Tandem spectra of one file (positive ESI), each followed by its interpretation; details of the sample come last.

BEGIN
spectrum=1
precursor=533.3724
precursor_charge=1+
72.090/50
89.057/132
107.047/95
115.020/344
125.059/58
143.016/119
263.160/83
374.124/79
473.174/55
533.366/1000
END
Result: Ion formula probably C26H54NaO9+. This ion alone may not settle the call. Observed at 13.0 min.

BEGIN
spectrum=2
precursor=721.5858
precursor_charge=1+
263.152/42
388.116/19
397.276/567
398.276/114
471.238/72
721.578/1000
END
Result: C42H82NaO5S+; most likely C42H82O5S as [M+Na]+. No structure assigned. This ion alone may not settle the call. (p = 0.81). Observed at 12.7 min.

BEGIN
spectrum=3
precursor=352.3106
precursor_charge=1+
71.085/634 C5H11+
85.101/79 C6H13+
86.103/48
89.060/1000
99.117/97 C7H15+
109.102/125
133.085/82
151.100/257
241.158/81
END
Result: Ion formula probably C18H42NO5+. (p = 0.57). Observed at 12.8 min.
Structure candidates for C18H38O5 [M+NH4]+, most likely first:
- 2-[2-[2-(2-decoxyethoxy)ethoxy]ethoxy]ethanol, CCCCCCCCCCOCCOCCOCCOCCO: 0.06
- 2-[2-[2-(2-decan-2-yloxyethoxy)ethoxy]ethoxy]ethanol, CCCCCCCCC(C)OCCOCCOCCOCCO: 0.05
- 2-[2-[2-[2-(4-ethyloctoxy)ethoxy]ethoxy]ethoxy]ethanol, CCCCC(CC)CCCOCCOCCOCCOCCO: 0.04
- 2-[2-[2-[2-(3-methylnonoxy)ethoxy]ethoxy]ethoxy]ethanol, CCCCCCC(C)CCOCCOCCOCCOCCO: 0.04
- other: 0.81

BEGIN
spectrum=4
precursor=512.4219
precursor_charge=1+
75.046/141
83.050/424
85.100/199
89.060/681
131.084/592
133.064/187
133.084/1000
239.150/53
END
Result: Fragments with one fitting formula: 89.060 C4H9O2+, 85.100 C6H13+. Commonly read as 89.060 (polyethylene glycol unit), though other structures fit. No confident formula. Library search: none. Observed at 12.6 min.

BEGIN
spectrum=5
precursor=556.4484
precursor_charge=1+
71.085/198 C5H11+
83.049/219 C5H7O+
89.061/1000 C4H9O2+
97.032/209
99.081/126 C6H11O+
125.059/150 C7H9O2+
127.038/229 C6H7O3+
133.086/345 C6H13O3+
155.069/267
221.055/224
END
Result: Ion formula probably C28H62NO9+. (p = 0.76). Observed at 13.0 min.
Structure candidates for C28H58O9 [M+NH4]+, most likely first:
- Octaethylene glycol monododecyl ether, CCCCCCCCCCCCOCCOCCOCCOCCOCCOCCOCCOCCO: 0.36
- CCCCCCCOCCOCCOCCOCCOCCOCCOCCOCCOCCCCC: 0.07
- CCCCCCOCCOCCOCCOCCOCCOCCOCCOCCOCCCCCC: 0.04
- other: 0.53

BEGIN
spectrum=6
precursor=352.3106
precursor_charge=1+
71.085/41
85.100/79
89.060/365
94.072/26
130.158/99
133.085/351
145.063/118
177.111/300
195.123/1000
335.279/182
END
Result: Fragments with one fitting formula: 130.158 C8H20N+, 89.060 C4H9O2+. Commonly read as 89.060 (polyethylene glycol unit), though other structures fit. No confident formula. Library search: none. Observed at 13.1 min.

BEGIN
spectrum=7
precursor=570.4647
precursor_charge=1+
88.049/73
89.060/303 C4H9O2+
93.067/44
96.090/97
133.084/429
256.298/57
283.180/100
301.120/105
371.227/1000 C16H35O9+
553.428/230 C29H61O9+ loss of NH3
END
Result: C29H64NO9+; most likely C29H60O9 as [M+NH4]+. No structure assigned. This scan alone may not settle the call. (p = 0.90). Observed at 12.6 min.
Structure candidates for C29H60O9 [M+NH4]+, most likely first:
- CCCCCCCCCCCC(C)OCCOCCOCCOCCOCCOCCOCCOCCO: 0.23
- CCCCCCCCCCCCCOCCOCCOCCOCCOCCOCCOCCOCCO: 0.13
- CCCCCCCCCCC(CC)OCCOCCOCCOCCOCCOCCOCCOCCO (in silico): 0.03
- CCCCCCC(CCCCCC)OCCOCCOCCOCCOCCOCCOCCOCCO (in silico): 0.03
- other: 0.58

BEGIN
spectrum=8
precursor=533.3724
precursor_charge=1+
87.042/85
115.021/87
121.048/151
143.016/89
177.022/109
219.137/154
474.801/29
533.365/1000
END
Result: Ion formula probably C26H54NaO9+. This ion alone may not settle the call. Observed at 12.6 min.

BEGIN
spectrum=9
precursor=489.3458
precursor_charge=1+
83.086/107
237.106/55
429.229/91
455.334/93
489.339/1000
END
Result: Ion formula probably C24H50NaO8+. This ion alone may not settle the call. Observed at 13.1 min.

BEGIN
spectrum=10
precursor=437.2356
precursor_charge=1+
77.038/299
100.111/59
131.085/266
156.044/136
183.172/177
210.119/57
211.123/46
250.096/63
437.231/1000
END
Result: Fragments with one fitting formula: 131.085 C10H11+, 77.038 C6H5+. No confident formula. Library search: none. Observed at 13.0 min.

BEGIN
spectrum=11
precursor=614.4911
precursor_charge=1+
89.059/758 C4H9O2+
107.050/136 C7H7O+
130.158/154
133.087/111 C6H13O3+
177.109/193
183.097/116
201.163/478 C15H21+
247.154/248 C12H23O5+
340.287/217
415.254/1000 C18H39O10+
END
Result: Ion formula probably C31H68NO10+. This scan alone may not settle the call. (p = 0.69). Observed at 12.5 min.
Structure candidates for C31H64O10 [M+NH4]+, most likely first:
- CCCCCCCCCCCCCOCCOCCOCCOCCOCCOCCOCCOCCOCCO: 0.24
- other: 0.76

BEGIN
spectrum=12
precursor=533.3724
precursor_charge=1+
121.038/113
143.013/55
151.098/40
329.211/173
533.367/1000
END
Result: Ion formula probably C26H54NaO9+. This ion alone may not settle the call. Observed at 12.6 min.

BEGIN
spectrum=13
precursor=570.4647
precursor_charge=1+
87.042/128
89.060/1000 C4H9O2+
105.071/64
133.086/275 C6H13O3+
183.099/47
227.128/40 C12H19O4+
301.120/118
327.201/153 C14H31O8+
413.288/63
535.364/57
END
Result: C29H64NO9+; most likely C29H60O9 as [M+NH4]+. No structure assigned. (p = 0.88). Observed at 12.6 min.
Structure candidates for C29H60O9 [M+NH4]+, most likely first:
- CCCCCCCCCCCC(C)OCCOCCOCCOCCOCCOCCOCCOCCO: 0.26
- CCCCCCCCCCCCCOCCOCCOCCOCCOCCOCCOCCOCCO: 0.14
- CCCCCCCCCCC(CC)OCCOCCOCCOCCOCCOCCOCCOCCO (in silico): 0.04
- CCCCCCC(CCCCCC)OCCOCCOCCOCCOCCOCCOCCOCCO (in silico): 0.03
- other: 0.53

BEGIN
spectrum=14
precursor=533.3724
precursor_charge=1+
61.011/110
85.064/158 C5H9O+
110.105/67
115.023/43
117.015/120 C2H6NaO4+
136.112/31
143.018/162 C2H7O7+
144.018/30
533.365/1000 C26H54NaO9+ precursor
END
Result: Ion formula probably C26H54NaO9+. This ion alone may not settle the call. (p = 0.54). Observed at 12.3 min.

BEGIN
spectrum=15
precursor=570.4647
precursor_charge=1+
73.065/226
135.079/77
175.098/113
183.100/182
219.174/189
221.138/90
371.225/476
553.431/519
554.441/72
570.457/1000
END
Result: Mass differences fit NH3 to 553.431. Fragments with one fitting formula: 73.065 C4H9O+. No confident formula. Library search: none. Observed at 12.9 min.

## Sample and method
Mass spectrometer: 6560 Q-TOF LC/MS
Study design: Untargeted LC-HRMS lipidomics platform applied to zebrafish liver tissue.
This injection: run type: pooled QC
Project: Lipidomics of zebrafish liver tissues
Repository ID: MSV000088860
